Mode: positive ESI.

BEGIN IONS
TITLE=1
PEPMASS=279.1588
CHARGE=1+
127.0455 15
149.0234 999 C8H5O3+
153.1705 23
162.1945 16
175.9359 18
201.9580 21
209.1302 21
217.9182 19
218.8463 18
220.9700 41
222.0616 21
246.0667 20
248.2695 19
262.1804 36
END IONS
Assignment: Ion C16H23O4+, likely [M+H]+ of C16H22O4; structure open. A better scan would help confirm this. Estimated probability 0.79. Elutes at 821 s.
Candidates for C16H22O4 [M+H]+, with the chance of each: 0.27 Diisobutyl phthalate, CC(C)COC(=O)c1ccccc1C(=O)OCC(C)C; 0.05 Dibutyl phthalate, CCCCOC(=O)c1ccccc1C(=O)OCCCC; 0.05 Octyl hydrogen phthalate, CCCCCCCCOC(=O)c1ccccc1C(=O)O; 0.63 other

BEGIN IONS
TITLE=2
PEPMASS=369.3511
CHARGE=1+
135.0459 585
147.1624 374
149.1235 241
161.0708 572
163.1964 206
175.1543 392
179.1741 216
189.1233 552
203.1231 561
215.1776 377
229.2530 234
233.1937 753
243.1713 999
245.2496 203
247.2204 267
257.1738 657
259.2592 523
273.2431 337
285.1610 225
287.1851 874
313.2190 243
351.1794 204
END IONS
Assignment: Ion formula C27H45+; adduct and structure open. A better scan would help confirm this. Some main peaks are unassigned, so the spectrum may be mixed. Elutes at 826 s.

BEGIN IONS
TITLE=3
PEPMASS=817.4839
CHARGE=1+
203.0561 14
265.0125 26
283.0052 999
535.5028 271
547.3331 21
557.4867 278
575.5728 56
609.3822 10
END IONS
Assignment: Best ion formula, uncertain: C40H75NaO13P+. A better scan would help confirm this. Estimated probability 0.69. Elutes at 830 s.

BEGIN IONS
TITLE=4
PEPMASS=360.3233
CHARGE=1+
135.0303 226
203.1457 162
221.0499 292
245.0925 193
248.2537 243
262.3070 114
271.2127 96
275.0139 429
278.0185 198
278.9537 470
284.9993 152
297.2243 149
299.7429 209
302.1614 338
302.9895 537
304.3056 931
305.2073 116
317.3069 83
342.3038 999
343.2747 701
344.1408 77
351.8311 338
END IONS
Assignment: Ion formula C22H43NNaO+; adduct and structure open. Another ion of the same compound would help confirm this. Elutes at 844 s.

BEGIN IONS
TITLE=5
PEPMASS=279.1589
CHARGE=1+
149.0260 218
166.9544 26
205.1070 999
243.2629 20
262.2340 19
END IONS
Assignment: Ion formula C16H23O4+; adduct and structure open. A better scan would help confirm this. Some main peaks are unassigned, so the spectrum may be mixed. Elutes at 851 s.

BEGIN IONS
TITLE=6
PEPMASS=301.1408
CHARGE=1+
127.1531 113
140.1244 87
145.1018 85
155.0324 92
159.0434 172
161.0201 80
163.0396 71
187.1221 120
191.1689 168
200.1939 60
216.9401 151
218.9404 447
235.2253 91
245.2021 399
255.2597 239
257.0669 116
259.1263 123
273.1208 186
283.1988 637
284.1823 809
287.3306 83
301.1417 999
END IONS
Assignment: Ion formula C16H22NaO4+; adduct and structure open. Another ion of the same compound would help confirm this. Elutes at 855 s.

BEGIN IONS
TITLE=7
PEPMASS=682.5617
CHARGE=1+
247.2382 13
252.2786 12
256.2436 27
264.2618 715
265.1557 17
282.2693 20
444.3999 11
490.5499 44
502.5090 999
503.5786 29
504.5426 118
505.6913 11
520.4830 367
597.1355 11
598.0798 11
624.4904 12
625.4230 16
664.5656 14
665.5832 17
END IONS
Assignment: Reads as inorganic or metal-containing ion. Estimated probability 0.80. Elutes at 858 s.

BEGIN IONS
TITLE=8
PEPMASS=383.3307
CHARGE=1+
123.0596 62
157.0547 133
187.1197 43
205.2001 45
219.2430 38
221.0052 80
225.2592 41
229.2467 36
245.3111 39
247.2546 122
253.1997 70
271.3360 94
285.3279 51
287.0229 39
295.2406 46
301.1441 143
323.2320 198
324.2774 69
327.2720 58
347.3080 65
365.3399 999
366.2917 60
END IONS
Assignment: Best ion formula, uncertain: C27H43O+. A better scan would help confirm this. Elutes at 859 s.

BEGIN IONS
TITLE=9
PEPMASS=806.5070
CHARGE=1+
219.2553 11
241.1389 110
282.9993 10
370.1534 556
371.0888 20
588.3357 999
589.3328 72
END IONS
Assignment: Best ion formula, uncertain: C48H69N3NaO6+. A better scan would help confirm this. Elutes at 866 s.

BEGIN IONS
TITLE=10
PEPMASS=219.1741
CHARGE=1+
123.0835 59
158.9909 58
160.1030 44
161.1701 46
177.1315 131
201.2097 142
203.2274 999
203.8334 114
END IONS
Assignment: Best ion formula, uncertain: C15H23O+. A better scan would help confirm this. Some main peaks are unassigned, so the spectrum may be mixed. Elutes at 866 s.

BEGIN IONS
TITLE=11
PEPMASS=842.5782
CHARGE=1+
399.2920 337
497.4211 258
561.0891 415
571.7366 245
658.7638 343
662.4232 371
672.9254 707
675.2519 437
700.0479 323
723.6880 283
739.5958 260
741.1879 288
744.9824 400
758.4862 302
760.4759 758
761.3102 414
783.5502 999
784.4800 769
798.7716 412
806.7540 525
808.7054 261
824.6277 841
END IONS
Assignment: Best ion formula, uncertain: C50H76N5O6+. Another ion of the same compound would help confirm this. Elutes at 874 s.

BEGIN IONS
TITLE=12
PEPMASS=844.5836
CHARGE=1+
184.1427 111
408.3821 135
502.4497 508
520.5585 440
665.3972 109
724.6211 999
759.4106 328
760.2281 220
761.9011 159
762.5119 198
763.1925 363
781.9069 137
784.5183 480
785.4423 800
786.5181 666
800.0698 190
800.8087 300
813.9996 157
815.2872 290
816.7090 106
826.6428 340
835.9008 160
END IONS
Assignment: Best ion formula, uncertain: C49H83NO8P+. A better scan would help confirm this. Elutes at 875 s.

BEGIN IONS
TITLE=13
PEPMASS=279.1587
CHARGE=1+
95.8548 21
109.1018 26
121.9084 14
138.1299 17
149.0233 999 C8H5O3+
174.0749 17
218.2310 16
220.9709 22
262.1789 25
268.8202 15
END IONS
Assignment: Ion C16H23O4+, likely [M+H]+ of C16H22O4; structure open. Likely class: Benzene and substituted derivatives. Estimated probability 0.90. Elutes at 875 s.
Candidates for C16H22O4 [M+H]+, with the chance of each: 0.30 Dibutyl phthalate, CCCCOC(=O)c1ccccc1C(=O)OCCCC; 0.08 Diisobutyl phthalate, CC(C)COC(=O)c1ccccc1C(=O)OCC(C)C; 0.05 MEHP, CCCCC(CC)COC(=O)c1ccccc1C(=O)O; 0.05 Octyl hydrogen phthalate, CCCCCCCCOC(=O)c1ccccc1C(=O)O; 0.52 other

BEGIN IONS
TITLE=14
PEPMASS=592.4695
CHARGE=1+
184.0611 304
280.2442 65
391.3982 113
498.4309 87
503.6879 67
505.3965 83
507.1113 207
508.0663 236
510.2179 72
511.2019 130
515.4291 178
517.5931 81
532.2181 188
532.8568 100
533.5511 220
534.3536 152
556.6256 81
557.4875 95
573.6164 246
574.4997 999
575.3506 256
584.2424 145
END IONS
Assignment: Ion formula C32H67NO6P+; adduct and structure open. A better scan would help confirm this. Elutes at 884 s.

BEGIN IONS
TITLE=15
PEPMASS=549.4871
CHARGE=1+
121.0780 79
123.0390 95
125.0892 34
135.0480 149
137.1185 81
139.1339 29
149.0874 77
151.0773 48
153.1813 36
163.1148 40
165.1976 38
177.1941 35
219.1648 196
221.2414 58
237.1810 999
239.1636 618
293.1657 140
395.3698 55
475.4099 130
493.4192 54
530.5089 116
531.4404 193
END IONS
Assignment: Ion formula C35H65O4+; adduct and structure open. A better scan would help confirm this. Elutes at 885 s.

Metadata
Mass spectrometer: LTQ Velos ETD
Study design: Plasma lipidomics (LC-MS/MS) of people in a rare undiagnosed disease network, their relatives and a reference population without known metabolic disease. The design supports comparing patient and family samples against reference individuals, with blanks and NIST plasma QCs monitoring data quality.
Method: LC-MS/MS lipidomics positive mode
Run type: pooled QC
Dataset: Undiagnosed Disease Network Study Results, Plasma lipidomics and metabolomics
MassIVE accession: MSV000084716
